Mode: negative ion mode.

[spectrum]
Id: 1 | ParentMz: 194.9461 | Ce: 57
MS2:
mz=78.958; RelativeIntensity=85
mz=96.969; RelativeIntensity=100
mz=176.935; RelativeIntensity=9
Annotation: Reads as inorganic or metal-containing ion. (p = 0.80). Observed at 2.9 min.

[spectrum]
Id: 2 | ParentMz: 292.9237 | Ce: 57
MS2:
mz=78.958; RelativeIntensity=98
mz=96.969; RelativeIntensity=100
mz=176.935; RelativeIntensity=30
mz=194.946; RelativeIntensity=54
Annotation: Reads as inorganic or metal-containing ion. (p = 0.80). Observed at 2.9 min.

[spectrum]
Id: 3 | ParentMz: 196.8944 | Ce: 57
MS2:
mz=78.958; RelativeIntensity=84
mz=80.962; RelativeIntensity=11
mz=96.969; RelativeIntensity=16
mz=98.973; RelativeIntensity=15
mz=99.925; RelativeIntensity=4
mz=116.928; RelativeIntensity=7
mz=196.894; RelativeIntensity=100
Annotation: Reads as inorganic or metal-containing ion. (p = 0.80). Observed at 2.9 min.

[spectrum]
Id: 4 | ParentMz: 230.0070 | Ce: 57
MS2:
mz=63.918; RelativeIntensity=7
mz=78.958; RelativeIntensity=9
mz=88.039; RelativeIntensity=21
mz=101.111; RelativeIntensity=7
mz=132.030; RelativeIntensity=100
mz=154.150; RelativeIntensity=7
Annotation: C4H9NO8P-; most likely C4H10NO8P as [M-H]-. No structure assigned. (p = 0.86). Observed at 2.9 min.
Peak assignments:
- m/z 132.030 C4H6NO4- loss of H3PO4
- m/z 88.039 C3H6NO2- loss of CH3O6P
- m/z 78.958 O3P- loss of C4H9NO5
Candidates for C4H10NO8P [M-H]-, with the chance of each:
- 0.28 2-amino-3,4-dihydroxy-4-phosphonooxybutanoic acid, NC(C(=O)O)C(O)C(O)OP(=O)(O)O
- 0.08 NC(CC(O)(O)OP(=O)(O)O)C(=O)O (in silico)
- 0.64 other

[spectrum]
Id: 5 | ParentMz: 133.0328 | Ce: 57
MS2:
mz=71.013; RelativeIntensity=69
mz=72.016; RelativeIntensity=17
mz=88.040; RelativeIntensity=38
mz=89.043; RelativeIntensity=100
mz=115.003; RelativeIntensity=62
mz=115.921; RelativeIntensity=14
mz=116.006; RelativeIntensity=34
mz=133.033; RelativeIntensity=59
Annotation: Best ion formula, uncertain: C4H6NO4-. The selected precursor is its M+1 isotope peak. (p = 0.90). Observed at 2.9 min.

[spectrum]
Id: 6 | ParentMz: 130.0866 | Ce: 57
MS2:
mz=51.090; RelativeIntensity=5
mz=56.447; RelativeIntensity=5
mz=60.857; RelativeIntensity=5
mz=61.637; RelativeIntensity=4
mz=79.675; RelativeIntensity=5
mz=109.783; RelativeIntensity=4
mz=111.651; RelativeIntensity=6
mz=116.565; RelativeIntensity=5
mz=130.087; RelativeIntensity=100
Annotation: Best ion formula, uncertain: C6H12NO2-. This scan alone may not settle the call. Observed at 2.9 min.

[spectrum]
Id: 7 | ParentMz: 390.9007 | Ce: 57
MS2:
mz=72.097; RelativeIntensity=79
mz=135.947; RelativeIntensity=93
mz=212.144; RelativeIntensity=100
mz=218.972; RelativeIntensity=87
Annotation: Reads as inorganic or metal-containing ion. This scan alone may not settle the call. (p = 0.78). Observed at 2.9 min.

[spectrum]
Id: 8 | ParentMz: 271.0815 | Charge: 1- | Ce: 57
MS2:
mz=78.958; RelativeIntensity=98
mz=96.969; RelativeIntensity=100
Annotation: Tentative formulas, best first: C6H16N4O6P- 0.31. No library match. Observed at 2.9 min.

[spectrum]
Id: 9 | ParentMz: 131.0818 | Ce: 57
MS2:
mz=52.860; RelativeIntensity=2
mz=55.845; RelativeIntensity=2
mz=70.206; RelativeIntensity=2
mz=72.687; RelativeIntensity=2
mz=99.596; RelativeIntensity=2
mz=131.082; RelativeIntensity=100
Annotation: Ion formula C5H11N2O2-; adduct and structure open. This scan alone may not settle the call. Observed at 2.9 min.

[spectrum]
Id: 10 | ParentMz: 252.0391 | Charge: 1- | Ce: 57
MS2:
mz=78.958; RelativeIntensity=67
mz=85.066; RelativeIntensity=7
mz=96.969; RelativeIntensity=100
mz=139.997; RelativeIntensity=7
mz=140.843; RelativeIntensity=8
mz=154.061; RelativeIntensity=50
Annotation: Best ion formula, uncertain: C6H11N3O6P-. (p = 0.82). Observed at 2.9 min.
Peak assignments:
- m/z 154.061 C6H8N3O2- loss of H3PO4
- m/z 96.969 H2O4P- loss of C6H9N3O2
- m/z 85.066 C5H9O- loss of CH2N3O5P
- m/z 78.958 O3P- loss of C6H11N3O3

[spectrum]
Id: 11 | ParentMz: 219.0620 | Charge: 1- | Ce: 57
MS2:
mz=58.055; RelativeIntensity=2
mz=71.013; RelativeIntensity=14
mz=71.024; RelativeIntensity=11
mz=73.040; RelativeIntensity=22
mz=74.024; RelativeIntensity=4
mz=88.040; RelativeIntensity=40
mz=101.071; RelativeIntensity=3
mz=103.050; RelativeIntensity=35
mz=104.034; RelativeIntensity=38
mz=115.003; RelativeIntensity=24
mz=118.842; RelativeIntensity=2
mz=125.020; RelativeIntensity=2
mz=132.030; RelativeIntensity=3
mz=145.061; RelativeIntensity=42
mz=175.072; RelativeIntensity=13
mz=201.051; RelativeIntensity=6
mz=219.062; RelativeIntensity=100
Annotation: [M-H]- of C7H12N2O6; a weak lead is H-ser-asp-oh, NC(CO)C(=O)NC(CC(=O)O)C(=O)O or something close to it. Class: Carboxylic acids and derivatives. (p = 0.63). Observed at 2.9 min.
Peak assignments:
- m/z 219.062 C7H11N2O6- (precursor)
- m/z 201.051 C7H9N2O5- loss of H2O
- m/z 175.072 C6H11N2O4- loss of CO2
- m/z 145.061 C5H9N2O3- loss of C2H2O3
- m/z 132.030 C4H6NO4- loss of C3H5NO2
- m/z 115.003 C4H3O4- loss of C3H8N2O2
- m/z 104.034 C3H6NO3- loss of C4H5NO3
- m/z 103.050 C3H7N2O2- loss of C4H4O4
- m/z 101.071 C4H9N2O- loss of C3H2O5
- m/z 88.040 C3H6NO2- loss of C4H5NO4
- m/z 74.024 C2H4NO2- loss of C5H7NO4
- m/z 73.040 C2H5N2O- loss of C5H6O5
- m/z 71.024 C2H3N2O- loss of C5H8O5
- m/z 71.013 C3H3O2- loss of C4H8N2O4
Candidates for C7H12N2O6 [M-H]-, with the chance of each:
- 0.63 H-ser-asp-oh, NC(CO)C(=O)NC(CC(=O)O)C(=O)O
- 0.37 other

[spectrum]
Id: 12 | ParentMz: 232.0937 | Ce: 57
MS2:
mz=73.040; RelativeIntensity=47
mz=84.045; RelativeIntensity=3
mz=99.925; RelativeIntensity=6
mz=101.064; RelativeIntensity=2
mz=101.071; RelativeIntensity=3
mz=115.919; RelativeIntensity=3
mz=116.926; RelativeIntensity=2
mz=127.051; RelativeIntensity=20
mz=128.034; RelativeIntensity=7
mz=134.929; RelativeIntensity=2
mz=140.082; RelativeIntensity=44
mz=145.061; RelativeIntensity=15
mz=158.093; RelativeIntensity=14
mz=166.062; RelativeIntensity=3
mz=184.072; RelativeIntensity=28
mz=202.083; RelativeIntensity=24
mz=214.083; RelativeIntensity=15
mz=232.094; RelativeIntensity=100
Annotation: [M-H]- of C8H15N3O5; a weak lead is Ser-Gln, NC(=O)CCC(NC(=O)C(N)CO)C(=O)O or something close to it. Class: Carboxylic acids and derivatives. (p = 0.70). Observed at 3.0 min.
Peak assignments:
- m/z 232.094 C8H14N3O5- (precursor)
- m/z 214.083 C8H12N3O4- loss of H2O
- m/z 202.083 C7H12N3O4- loss of CH2O
- m/z 184.072 C7H10N3O3- loss of CH4O2
- m/z 166.062 C7H8N3O2- loss of CH6O3
- m/z 158.093 C6H12N3O2- loss of C2H2O3
- m/z 145.061 C5H9N2O3- loss of C3H5NO2
- m/z 140.082 C6H10N3O- loss of C2H4O4
- m/z 128.034 C5H6NO3- loss of C3H8N2O2
- m/z 127.051 C5H7N2O2- loss of C3H7NO3
- m/z 101.071 C4H9N2O- loss of C4H5NO4
- m/z 84.045 C4H6NO- loss of C4H8N2O4
- m/z 73.040 C2H5N2O- loss of C6H9NO4
Candidates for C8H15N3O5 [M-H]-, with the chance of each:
- 0.70 Ser-Gln, NC(=O)CCC(NC(=O)C(N)CO)C(=O)O
- 0.30 other

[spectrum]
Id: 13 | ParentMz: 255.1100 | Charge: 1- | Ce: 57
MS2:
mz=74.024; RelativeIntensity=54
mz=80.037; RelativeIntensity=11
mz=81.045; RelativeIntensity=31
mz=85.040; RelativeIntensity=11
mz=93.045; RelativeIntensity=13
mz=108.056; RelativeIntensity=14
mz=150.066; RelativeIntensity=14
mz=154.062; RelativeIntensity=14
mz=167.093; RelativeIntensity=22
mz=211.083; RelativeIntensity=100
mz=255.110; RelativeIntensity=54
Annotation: Ion formula C10H15N4O4-; adduct and structure open. (p = 1.00). Observed at 3.0 min.
Peak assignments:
- m/z 255.110 C10H15N4O4- (precursor)
- m/z 167.093 C7H11N4O- loss of C3H4O3
- m/z 154.062 C6H8N3O2- loss of C4H7NO2
- m/z 150.066 C7H8N3O- loss of C3H7NO3
- m/z 108.056 C5H6N3- loss of C5H9NO4
- m/z 93.045 C5H5N2- loss of C5H10N2O4
- m/z 85.040 C3H5N2O- loss of C7H10N2O3
- m/z 81.045 C4H5N2- loss of C6H10N2O4
- m/z 74.024 C2H4NO2- loss of C8H11N3O2

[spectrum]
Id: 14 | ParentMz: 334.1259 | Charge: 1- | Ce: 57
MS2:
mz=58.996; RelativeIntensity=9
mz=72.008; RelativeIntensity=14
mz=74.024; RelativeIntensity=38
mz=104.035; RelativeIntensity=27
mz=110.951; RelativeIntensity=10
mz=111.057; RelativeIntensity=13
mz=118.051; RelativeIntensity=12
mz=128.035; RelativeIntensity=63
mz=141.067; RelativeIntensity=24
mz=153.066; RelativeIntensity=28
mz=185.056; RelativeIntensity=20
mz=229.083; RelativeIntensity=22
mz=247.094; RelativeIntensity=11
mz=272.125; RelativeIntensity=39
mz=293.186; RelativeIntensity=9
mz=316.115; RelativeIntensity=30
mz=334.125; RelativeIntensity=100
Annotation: [M-H]- of C12H21N3O8; a weak lead is Thr-Glu-Ser, CC(O)C(N)C(=O)NC(CCC(=O)O)C(=O)NC(CO)C(=O)O or something close to it. Class: Polypeptides. (p = 0.57). Observed at 3.0 min.
Peak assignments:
- m/z 334.125 C12H20N3O8- (precursor)
- m/z 316.115 C12H18N3O7- loss of H2O
- m/z 272.125 C11H18N3O5- loss of CH2O3
- m/z 229.083 C9H13N2O5- loss of C3H7NO3
- m/z 185.056 C7H9N2O4- loss of C5H11NO4
- m/z 153.066 C7H9N2O2- loss of C5H11NO6
- m/z 141.067 C6H9N2O2- loss of C6H11NO6
- m/z 128.035 C5H6NO3-
- m/z 118.051 C4H8NO3-
- m/z 111.057 C5H7N2O-
- m/z 104.035 C3H6NO3-
- m/z 74.024 C2H4NO2-
- m/z 72.008 C2H2NO2-
Candidates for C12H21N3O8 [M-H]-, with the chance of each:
- 0.57 Thr-Glu-Ser, CC(O)C(N)C(=O)NC(CCC(=O)O)C(=O)NC(CO)C(=O)O
- 0.43 other

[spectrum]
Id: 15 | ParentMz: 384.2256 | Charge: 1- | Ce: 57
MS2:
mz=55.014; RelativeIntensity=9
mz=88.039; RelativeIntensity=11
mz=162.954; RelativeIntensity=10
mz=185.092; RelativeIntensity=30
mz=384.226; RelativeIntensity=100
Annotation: C17H30N5O5-; most likely C17H31N5O5 as [M-H]-. No structure assigned. This scan alone may not settle the call. (p = 0.89). Observed at 3.0 min.
Peak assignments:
- m/z 384.226 C17H30N5O5- (precursor)
- m/z 185.092 C8H13N2O3- loss of C9H17N3O2
- m/z 88.039 C3H6NO2-
Candidates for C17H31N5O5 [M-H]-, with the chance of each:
- 0.09 CC(NC(=O)C1CCCN1C(=O)C(C)NC(=O)C(N)CCCCN)C(=O)O (in silico)
- 0.03 CC(N)C(=O)NC(CCCCN)C(=O)N1CCCC1C(=O)NC(C)C(=O)O (in silico)
- 0.88 other

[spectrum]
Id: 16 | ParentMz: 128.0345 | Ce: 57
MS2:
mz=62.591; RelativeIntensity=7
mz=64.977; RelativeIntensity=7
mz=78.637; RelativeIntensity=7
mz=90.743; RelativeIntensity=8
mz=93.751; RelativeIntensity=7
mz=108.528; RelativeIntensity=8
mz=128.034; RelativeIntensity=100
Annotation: Ion formula C5H6NO3-; adduct and structure open. This scan alone may not settle the call. Observed at 3.0 min.

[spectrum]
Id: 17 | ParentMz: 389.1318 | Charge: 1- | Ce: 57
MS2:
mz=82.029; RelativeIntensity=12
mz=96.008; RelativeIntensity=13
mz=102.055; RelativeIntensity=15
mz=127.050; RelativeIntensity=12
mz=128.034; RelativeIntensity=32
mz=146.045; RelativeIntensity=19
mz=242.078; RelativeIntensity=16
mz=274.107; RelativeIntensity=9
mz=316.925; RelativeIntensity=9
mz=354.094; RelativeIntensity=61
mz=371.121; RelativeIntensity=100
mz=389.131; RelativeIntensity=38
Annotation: [M-H]- of C14H22N4O9; a weak lead is Asp-Gln-Glu, NC(=O)CCC(NC(=O)C(N)CC(=O)O)C(=O)NC(CCC(=O)O)C(=O)O or something close to it. (p = 0.57). Observed at 3.0 min.
Peak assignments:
- m/z 389.131 C14H21N4O9- (precursor)
- m/z 371.121 C14H19N4O8- loss of H2O
- m/z 354.094 C14H16N3O8- loss of H2O + NH3
- m/z 146.045 C5H8NO4-
- m/z 128.034 C5H6NO3-
- m/z 127.050 C5H7N2O2-
- m/z 102.055 C4H8NO2-
- m/z 96.008 C4H2NO2-
- m/z 82.029 C4H4NO-
Candidates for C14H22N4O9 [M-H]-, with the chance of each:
- 0.57 Asp-Gln-Glu, NC(=O)CCC(NC(=O)C(N)CC(=O)O)C(=O)NC(CCC(=O)O)C(=O)O
- 0.04 Asn-Glu-Glu, NC(=O)CC(N)C(=O)NC(CCC(=O)O)C(=O)NC(CCC(=O)O)C(=O)O
- 0.39 other

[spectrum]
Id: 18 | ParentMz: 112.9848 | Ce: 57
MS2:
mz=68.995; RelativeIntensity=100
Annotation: Likely Trifluoroacetic acid, O=C(O)C(F)(F)F (C2HF3O2, [M-H]-). Class: Carboxylic acids and derivatives. This scan alone may not settle the call. (p = 0.77). Observed at 3.0 min.
Peak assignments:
- m/z 68.995 CF3- loss of CO2
Candidates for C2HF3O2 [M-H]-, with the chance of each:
- 0.77 Trifluoroacetic acid, O=C(O)C(F)(F)F
- 0.23 other

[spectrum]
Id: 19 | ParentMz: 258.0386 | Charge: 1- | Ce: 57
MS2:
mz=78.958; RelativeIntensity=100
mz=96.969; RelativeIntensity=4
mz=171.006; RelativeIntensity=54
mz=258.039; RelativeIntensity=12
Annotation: [M-H]- of C6H14NO8P; best candidate, uncertain: glycero-3-phosphoserine, NC(COP(=O)(O)OCC(O)CO)C(=O)O. Class: Glycerophospholipids. (p = 0.64). Observed at 3.0 min.
Peak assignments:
- m/z 258.039 C6H13NO8P- (precursor)
- m/z 171.006 C3H8O6P- loss of C3H5NO2
- m/z 96.969 H2O4P- loss of C6H11NO4
- m/z 78.958 O3P- loss of C6H13NO5
Candidates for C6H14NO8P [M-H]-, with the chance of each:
- 0.64 glycero-3-phosphoserine, NC(COP(=O)(O)OCC(O)CO)C(=O)O
- 0.05 NC(COP(=O)(O)OC(CO)CO)C(=O)O
- 0.31 other

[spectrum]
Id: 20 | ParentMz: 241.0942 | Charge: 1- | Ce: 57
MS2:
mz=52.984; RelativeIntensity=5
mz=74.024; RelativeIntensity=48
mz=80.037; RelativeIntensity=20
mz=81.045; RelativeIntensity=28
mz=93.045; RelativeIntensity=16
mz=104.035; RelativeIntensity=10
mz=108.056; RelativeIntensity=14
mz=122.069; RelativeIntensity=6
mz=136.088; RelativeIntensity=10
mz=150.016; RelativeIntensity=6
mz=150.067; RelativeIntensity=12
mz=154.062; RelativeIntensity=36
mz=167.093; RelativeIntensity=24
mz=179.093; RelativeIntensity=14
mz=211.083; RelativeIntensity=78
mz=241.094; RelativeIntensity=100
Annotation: [M-H]- of C9H14N4O4; a weak lead is Histidylserine, NC(Cc1c[nH]cn1)C(=O)NC(CO)C(=O)O or something close to it. (p = 0.52). Observed at 3.0 min.
Peak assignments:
- m/z 241.094 C9H13N4O4- (precursor)
- m/z 211.083 C8H11N4O3- loss of CH2O
- m/z 179.093 C8H11N4O- loss of CH2O3
- m/z 167.093 C7H11N4O- loss of C2H2O3
- m/z 154.062 C6H8N3O2- loss of C3H5NO2
- m/z 150.067 C7H8N3O- loss of C2H5NO3
- m/z 136.088 C7H10N3- loss of C2H3NO4
- m/z 108.056 C5H6N3- loss of C4H7NO4
- m/z 104.035 C3H6NO3- loss of C6H7N3O
- m/z 93.045 C5H5N2- loss of C4H8N2O4
- m/z 81.045 C4H5N2- loss of C5H8N2O4
- m/z 74.024 C2H4NO2- loss of C7H9N3O2
Candidates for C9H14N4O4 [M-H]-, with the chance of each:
- 0.52 Histidylserine, NC(Cc1c[nH]cn1)C(=O)NC(CO)C(=O)O
- 0.48 other

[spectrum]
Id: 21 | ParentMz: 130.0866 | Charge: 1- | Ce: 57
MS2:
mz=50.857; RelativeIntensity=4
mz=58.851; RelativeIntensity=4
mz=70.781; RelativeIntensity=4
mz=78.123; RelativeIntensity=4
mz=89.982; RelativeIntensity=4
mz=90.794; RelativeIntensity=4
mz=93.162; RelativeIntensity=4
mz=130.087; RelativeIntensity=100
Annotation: Best ion formula, uncertain: C6H12NO2-. This scan alone may not settle the call. Observed at 3.0 min.

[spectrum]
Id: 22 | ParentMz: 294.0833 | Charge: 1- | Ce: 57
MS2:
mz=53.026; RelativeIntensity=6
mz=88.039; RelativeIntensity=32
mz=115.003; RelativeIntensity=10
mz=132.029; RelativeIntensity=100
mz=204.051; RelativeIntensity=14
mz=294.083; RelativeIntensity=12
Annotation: [M-H]- of C10H17NO9; best candidate, uncertain: O=C(O)CC(NCC(=O)C(O)C(O)C(O)CO)C(=O)O. (p = 0.52). Observed at 3.0 min.
Peak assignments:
- m/z 294.083 C10H16NO9- (precursor)
- m/z 204.051 C7H10NO6- loss of C3H6O3
- m/z 132.029 C4H6NO4- loss of C6H10O5
- m/z 115.003 C4H3O4- loss of C6H13NO5
- m/z 88.039 C3H6NO2-
Candidates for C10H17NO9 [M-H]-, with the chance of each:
- 0.52 O=C(O)CC(NCC(=O)C(O)C(O)C(O)CO)C(=O)O
- 0.04 O=C(O)CC(NCC1(O)OC(CO)C(O)C1O)C(=O)O
- 0.44 other

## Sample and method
Mass spectrometer: Thermo Q Exactive HF hybrid Orbitrap
Preparation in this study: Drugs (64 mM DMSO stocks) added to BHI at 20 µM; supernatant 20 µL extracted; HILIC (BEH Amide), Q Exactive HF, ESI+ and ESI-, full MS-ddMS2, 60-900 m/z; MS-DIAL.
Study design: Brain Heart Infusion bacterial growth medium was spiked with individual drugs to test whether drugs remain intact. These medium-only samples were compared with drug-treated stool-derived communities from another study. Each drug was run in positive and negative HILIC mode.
Treatment: PicrotinPicrotoxinin
Dose: 20 µM
Medium: Brain Heart Infusion
Run type: medium control
Material: bacterial growth medium
Data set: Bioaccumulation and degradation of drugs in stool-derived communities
